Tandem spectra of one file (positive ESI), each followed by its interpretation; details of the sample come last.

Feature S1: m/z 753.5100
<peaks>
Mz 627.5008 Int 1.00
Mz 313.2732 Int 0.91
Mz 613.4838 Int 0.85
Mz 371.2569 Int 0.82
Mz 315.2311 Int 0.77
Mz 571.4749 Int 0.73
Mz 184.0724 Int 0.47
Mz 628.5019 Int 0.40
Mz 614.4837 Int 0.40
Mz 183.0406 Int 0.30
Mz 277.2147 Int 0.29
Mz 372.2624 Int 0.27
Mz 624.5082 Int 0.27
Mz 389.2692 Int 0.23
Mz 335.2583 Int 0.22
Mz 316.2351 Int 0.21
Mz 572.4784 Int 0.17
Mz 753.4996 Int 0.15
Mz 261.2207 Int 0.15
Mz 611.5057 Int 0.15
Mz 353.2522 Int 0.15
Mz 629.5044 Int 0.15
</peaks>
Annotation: Unknown. Elutes at 9.4 min.

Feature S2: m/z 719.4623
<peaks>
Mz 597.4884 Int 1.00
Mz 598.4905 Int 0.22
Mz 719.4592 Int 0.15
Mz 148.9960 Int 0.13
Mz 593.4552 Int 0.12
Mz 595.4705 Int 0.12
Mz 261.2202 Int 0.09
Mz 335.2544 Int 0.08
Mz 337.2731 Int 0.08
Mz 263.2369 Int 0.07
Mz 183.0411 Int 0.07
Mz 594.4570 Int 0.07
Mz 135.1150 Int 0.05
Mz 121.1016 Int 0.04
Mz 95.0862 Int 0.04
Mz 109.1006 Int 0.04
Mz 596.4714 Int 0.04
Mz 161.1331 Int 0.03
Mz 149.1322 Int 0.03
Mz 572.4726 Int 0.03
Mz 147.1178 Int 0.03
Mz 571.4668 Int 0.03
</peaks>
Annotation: Best ion formula, uncertain: C39H69NaO8P+. Elutes at 9.1 min.
Peak assignments: 719.4592 C39H69NaO8P+ (precursor); 597.4884 C37H66NaO4+; 595.4705 C37H64NaO4+; 263.2369 C18H31O+; 148.9960 C2H7NaO4P+; 121.1016 C9H13+
Candidates for C39H69O8P [M+Na]+, with the chance of each: CCC=CCC=CCC=CCCCCCCCC(=O)OC(COC(=O)CCCCCCCC=CCCCCCC)COP(=O)(O)OCC: 30%; none of these: 70%

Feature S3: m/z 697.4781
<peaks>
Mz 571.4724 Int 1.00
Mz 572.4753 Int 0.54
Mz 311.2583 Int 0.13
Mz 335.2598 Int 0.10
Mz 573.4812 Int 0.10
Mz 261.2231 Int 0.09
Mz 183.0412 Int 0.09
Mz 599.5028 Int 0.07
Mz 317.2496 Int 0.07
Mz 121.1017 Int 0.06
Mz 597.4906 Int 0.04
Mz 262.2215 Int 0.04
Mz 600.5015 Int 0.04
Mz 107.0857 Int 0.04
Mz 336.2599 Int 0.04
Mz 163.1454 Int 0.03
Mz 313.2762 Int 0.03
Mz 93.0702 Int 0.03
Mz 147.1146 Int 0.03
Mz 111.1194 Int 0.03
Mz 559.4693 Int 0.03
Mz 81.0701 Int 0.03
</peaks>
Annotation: [M+H]+ of C39H69O8P; a weak lead is CCC=CCC=CCC=CCCCCCCCC(=O)OC(COC(=O)CCCCCCCC=CCCCCCC)COP(=O)(O)OCC or something close to it. Likely class: Glycerophospholipids. Elutes at 9.1 min.
Peak assignments: 599.5028 C39H67O4+; 597.4906 C39H65O4+; 571.4724 C37H63O4+; 335.2598 C21H35O3+; 311.2583 C19H35O3+; 183.0412 C5H12O5P+; 121.1017 C9H13+
Candidates for C39H69O8P [M+H]+, with the chance of each: CCC=CCC=CCC=CCCCCCCCC(=O)OC(COC(=O)CCCCCCCC=CCCCCCC)COP(=O)(O)OCC: 39%; CCC=CCC=CCC=CCCCCCCCC(=O)OCC(COP(=O)(O)OCC)OC(=O)CCCCCCCC=CCCCCCC (in silico): 5%; none of these: 56%

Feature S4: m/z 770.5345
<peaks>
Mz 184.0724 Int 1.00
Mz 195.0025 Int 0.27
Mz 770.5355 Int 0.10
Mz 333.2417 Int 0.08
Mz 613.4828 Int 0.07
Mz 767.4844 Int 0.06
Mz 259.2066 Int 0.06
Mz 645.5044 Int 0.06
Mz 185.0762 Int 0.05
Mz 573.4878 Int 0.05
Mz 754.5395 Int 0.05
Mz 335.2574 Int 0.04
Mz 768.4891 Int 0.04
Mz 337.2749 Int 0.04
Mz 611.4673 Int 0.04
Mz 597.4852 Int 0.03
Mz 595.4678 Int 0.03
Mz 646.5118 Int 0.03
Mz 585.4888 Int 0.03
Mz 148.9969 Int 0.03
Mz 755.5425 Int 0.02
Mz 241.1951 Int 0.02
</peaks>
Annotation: Probably PC 34:4;O, C42H76NO9P, as [M+H]+. Elutes at 9.5 min.
Peak assignments: 770.5355 C42H77NO9P+ (precursor); 645.5044 C40H69O6+; 573.4878 C37H65O4+; 335.2574 C21H35O3+; 333.2417 C21H33O3+; 259.2066 C18H27O+; 184.0724 C5H15NO4P+

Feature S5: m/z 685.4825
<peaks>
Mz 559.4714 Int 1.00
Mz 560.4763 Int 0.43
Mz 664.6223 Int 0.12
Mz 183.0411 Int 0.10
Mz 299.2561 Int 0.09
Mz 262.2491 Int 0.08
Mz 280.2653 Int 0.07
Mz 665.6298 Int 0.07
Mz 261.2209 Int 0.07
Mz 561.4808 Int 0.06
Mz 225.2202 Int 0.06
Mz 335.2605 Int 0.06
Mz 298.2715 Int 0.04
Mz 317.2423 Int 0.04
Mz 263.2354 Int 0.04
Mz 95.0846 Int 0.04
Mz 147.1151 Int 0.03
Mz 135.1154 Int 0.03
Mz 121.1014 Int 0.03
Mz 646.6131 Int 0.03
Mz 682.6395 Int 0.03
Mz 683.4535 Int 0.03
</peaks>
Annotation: [M+H]+ of C38H69O8P; a weak lead is CCC=CCC=CCC=CCCCCCCCC(=O)OC(COC(=O)CCCCCCCCCCCCCC)COP(=O)(O)OCC or something close to it. Likely class: Glycerophospholipids. Elutes at 9.3 min.
Peak assignments: 559.4714 C36H63O4+; 299.2561 C18H35O3+; 261.2209 C18H29O+; 225.2202 C15H29O+; 183.0411 C5H12O5P+
Candidates for C38H69O8P [M+H]+, with the chance of each: CCC=CCC=CCC=CCCCCCCCC(=O)OC(COC(=O)CCCCCCCCCCCCCC)COP(=O)(O)OCC: 51%; none of these: 49%

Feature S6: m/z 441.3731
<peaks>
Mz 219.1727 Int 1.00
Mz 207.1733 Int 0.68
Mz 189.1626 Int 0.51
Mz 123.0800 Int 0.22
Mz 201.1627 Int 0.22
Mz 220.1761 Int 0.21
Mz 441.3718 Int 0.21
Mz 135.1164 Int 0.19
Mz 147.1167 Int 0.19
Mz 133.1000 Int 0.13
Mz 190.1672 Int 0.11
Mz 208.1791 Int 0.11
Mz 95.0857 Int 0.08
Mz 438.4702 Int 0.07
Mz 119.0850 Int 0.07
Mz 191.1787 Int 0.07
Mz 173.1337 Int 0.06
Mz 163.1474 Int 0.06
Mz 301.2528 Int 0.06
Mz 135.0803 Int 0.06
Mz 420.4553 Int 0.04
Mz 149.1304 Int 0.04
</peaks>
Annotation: C30H49O2+; most likely C30H48O2 as [M+H]+. No structure assigned. Elutes at 9.0 min.
Peak assignments: 441.3718 C30H49O2+ (precursor); 301.2528 C21H33O+; 219.1727 C15H23O+; 207.1733 C14H23O+; 201.1627 C15H21+; 191.1787 C14H23+; 189.1626 C14H21+; 163.1474 C12H19+; 149.1304 C11H17+; 147.1167 C11H15+; 135.1164 C10H15+; 135.0803 C9H11O+; 133.1000 C10H13+; 123.0800 C8H11O+; 119.0850 C9H11+; 95.0857 C7H11+

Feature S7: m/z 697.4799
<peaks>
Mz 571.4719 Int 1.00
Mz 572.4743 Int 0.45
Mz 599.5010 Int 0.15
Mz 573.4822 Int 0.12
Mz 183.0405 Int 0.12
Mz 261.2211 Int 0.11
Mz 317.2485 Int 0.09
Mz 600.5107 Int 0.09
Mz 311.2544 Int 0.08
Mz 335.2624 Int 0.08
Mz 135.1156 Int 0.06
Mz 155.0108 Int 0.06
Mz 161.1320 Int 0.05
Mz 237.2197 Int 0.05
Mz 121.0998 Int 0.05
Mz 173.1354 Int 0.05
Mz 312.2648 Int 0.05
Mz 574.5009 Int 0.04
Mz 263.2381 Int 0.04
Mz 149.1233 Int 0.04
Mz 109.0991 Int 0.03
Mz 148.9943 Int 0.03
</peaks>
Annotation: [M+H]+ of C39H69O8P; a weak lead is CCC=CCC=CCC=CCCCCCCCC(=O)OC(COC(=O)CCCCCCCC=CCCCCCC)COP(=O)(O)OCC or something close to it. Elutes at 9.0 min.
Peak assignments: 599.5010 C39H67O4+; 571.4719 C37H63O4+; 317.2485 C21H33O2+; 311.2544 C19H35O3+; 261.2211 C18H29O+; 237.2197 C16H29O+; 183.0405 C5H12O5P+; 161.1320 C12H17+; 135.1156 C10H15+; 121.0998 C9H13+
Candidates for C39H69O8P [M+H]+, with the chance of each: CCC=CCC=CCC=CCCCCCCCC(=O)OC(COC(=O)CCCCCCCC=CCCCCCC)COP(=O)(O)OCC: 39%; CCC=CCC=CCC=CCCCCCCCC(=O)OCC(COP(=O)(O)OCC)OC(=O)CCCCCCCC=CCCCCCC (in silico): 5%; none of these: 56%

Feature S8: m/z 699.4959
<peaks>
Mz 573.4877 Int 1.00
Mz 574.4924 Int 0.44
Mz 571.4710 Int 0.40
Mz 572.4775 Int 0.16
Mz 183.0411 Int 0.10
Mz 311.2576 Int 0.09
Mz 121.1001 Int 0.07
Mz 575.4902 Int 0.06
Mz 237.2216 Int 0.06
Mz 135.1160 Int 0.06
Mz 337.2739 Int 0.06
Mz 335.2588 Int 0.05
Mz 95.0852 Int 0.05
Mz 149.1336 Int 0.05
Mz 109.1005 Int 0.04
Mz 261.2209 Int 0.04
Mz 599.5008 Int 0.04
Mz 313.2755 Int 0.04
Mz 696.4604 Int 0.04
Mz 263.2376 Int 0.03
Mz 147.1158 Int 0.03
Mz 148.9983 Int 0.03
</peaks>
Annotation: C39H72O8P+; most likely C39H71O8P as [M+H]+. No structure assigned. Elutes at 9.5 min.
Peak assignments: 599.5008 C39H67O4+; 573.4877 C37H65O4+; 571.4710 C37H63O4+; 337.2739 C21H37O3+; 335.2588 C21H35O3+; 311.2576 C19H35O3+; 261.2209 C18H29O+; 237.2216 C16H29O+; 183.0411 C5H12O5P+; 135.1160 C10H15+; 121.1001 C9H13+; 109.1005 C8H13+; 95.0852 C7H11+
Candidates for C39H71O8P [M+H]+, with the chance of each: CCCCCC=CCC=CCCCCCCCC(=O)OC(COC(=O)CCCCCCCC=CCCCCCC)COP(=O)(O)OCC: 30%; CCCCCC=CCC=CCCCCCCCC(=O)OCC(COP(=O)(O)OCC)OC(=O)CCCCCCCC=CCCCCCC (in silico): 3%; none of these: 67%

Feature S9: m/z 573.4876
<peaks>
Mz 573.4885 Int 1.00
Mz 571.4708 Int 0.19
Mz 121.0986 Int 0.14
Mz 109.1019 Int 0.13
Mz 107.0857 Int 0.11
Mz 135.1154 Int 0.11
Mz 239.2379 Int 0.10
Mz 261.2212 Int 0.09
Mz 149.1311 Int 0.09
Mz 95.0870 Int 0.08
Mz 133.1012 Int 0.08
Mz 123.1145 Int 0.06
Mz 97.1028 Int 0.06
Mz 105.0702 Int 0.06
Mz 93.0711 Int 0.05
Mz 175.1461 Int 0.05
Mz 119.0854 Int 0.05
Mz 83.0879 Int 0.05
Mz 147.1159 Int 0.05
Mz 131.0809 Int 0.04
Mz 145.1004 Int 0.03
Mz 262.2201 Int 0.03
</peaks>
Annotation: Best ion formula, uncertain: C37H65O4+. Elutes at 9.4 min.
Peak assignments: 573.4885 C37H65O4+ (precursor); 261.2212 C18H29O+; 239.2379 C16H31O+; 175.1461 C13H19+; 149.1311 C11H17+; 147.1159 C11H15+; 145.1004 C11H13+; 135.1154 C10H15+; 133.1012 C10H13+; 119.0854 C9H11+; 109.1019 C8H13+; 107.0857 C8H11+; 105.0702 C8H9+

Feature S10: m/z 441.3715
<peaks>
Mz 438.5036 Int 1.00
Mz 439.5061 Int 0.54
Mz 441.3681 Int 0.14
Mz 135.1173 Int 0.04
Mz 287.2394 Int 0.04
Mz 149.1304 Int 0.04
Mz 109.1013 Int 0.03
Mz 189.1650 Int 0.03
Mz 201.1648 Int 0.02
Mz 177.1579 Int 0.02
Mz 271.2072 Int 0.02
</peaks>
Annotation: The ion is C30H49O2+. This scan alone may not settle the call. Much of the strong signal is not assigned to this ion. Elutes at 9.5 min.

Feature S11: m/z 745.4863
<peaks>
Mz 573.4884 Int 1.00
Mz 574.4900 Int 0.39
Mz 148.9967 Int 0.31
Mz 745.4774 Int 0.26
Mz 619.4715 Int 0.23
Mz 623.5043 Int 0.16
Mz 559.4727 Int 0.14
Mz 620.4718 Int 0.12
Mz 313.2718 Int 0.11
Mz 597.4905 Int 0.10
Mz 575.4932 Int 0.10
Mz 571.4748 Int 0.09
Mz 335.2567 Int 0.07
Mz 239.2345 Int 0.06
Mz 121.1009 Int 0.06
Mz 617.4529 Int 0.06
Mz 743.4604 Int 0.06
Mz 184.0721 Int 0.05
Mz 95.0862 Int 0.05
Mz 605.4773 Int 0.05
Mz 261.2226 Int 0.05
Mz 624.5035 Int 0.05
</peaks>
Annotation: Fragments with one fitting formula: 121.1009 C9H13+, 95.0862 C7H11+. Elutes at 9.2 min.

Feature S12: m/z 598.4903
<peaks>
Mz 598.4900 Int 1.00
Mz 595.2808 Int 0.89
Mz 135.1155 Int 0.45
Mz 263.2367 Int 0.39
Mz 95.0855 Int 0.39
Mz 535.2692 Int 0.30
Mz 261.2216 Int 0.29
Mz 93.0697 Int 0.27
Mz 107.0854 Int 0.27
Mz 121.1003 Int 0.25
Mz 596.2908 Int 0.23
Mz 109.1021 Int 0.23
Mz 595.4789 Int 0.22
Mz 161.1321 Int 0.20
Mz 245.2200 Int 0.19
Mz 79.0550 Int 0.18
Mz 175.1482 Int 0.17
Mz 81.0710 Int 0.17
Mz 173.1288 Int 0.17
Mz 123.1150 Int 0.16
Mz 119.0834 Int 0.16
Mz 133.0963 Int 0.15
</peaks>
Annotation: Fragments with one fitting formula: 161.1321 C12H17+, 109.1021 C8H13+, 107.0854 C8H11+, 95.0855 C7H11+, 93.0697 C7H9+, 81.0710 C6H9+, 79.0550 C6H7+. Elutes at 9.0 min.

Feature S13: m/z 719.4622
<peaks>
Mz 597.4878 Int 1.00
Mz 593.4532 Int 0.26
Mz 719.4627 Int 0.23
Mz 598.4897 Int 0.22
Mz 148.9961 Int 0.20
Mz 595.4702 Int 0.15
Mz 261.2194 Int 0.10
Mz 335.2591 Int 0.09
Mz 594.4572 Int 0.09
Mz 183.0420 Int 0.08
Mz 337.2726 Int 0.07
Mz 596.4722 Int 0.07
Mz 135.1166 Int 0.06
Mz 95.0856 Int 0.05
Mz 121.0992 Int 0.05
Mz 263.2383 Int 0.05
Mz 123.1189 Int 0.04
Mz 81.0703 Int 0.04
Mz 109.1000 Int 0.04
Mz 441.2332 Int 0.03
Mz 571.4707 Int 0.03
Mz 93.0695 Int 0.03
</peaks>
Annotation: Best ion formula, uncertain: C39H69NaO8P+. Elutes at 9.1 min.
Peak assignments: 719.4627 C39H69NaO8P+ (precursor); 597.4878 C37H66NaO4+; 595.4702 C37H64NaO4+; 335.2591 C21H35O3+; 263.2383 C18H31O+; 148.9961 C2H7NaO4P+; 135.1166 C10H15+; 95.0856 C7H11+
Candidates for C39H69O8P [M+Na]+, with the chance of each: CCC=CCC=CCC=CCCCCCCCC(=O)OC(COC(=O)CCCCCCCC=CCCCCCC)COP(=O)(O)OCC: 30%; none of these: 70%

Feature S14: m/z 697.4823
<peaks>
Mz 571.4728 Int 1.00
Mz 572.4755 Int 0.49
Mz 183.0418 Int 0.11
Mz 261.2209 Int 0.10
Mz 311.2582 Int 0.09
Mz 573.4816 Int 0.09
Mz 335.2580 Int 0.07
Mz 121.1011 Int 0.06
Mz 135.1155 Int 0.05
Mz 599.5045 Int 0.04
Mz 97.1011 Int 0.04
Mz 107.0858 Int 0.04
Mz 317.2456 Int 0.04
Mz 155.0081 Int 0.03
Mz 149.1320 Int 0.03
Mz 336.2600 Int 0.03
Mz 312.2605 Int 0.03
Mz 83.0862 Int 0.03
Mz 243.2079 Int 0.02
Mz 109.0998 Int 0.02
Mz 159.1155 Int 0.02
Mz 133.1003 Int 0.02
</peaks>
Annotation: [M+H]+ of C39H69O8P; a weak lead is CCC=CCC=CCC=CCCCCCCCC(=O)OC(COC(=O)CCCCCCCC=CCCCCCC)COP(=O)(O)OCC or something close to it. Elutes at 9.2 min.
Peak assignments: 571.4728 C37H63O4+; 335.2580 C21H35O3+; 311.2582 C19H35O3+; 261.2209 C18H29O+; 135.1155 C10H15+; 121.1011 C9H13+
Candidates for C39H69O8P [M+H]+, with the chance of each: CCC=CCC=CCC=CCCCCCCCC(=O)OC(COC(=O)CCCCCCCC=CCCCCCC)COP(=O)(O)OCC: 39%; CCC=CCC=CCC=CCCCCCCCC(=O)OCC(COP(=O)(O)OCC)OC(=O)CCCCCCCC=CCCCCCC (in silico): 5%; none of these: 56%

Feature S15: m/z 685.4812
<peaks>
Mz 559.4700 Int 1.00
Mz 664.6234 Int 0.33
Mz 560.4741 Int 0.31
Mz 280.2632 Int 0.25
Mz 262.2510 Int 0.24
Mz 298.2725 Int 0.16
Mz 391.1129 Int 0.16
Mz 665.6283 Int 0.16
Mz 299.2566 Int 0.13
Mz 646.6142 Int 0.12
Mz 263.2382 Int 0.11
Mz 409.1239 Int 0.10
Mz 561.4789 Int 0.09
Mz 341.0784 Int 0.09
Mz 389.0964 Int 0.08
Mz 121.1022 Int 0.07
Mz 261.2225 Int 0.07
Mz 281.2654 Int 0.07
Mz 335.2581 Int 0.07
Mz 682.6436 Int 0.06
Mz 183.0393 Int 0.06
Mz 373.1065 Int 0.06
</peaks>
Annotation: The ion is C38H70O8P+. This ion alone may not settle the call. Elutes at 9.4 min.

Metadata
Source given for the study: food metagenome
Mass spectrometer: maXis
Study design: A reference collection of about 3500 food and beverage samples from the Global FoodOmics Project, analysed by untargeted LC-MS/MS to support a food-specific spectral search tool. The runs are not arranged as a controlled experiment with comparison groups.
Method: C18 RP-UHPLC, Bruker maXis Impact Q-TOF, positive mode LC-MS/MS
Extract: ethanol
Material: food and beverage
Study: Global Foodomics dataset 3500
Keywords: food
MassIVE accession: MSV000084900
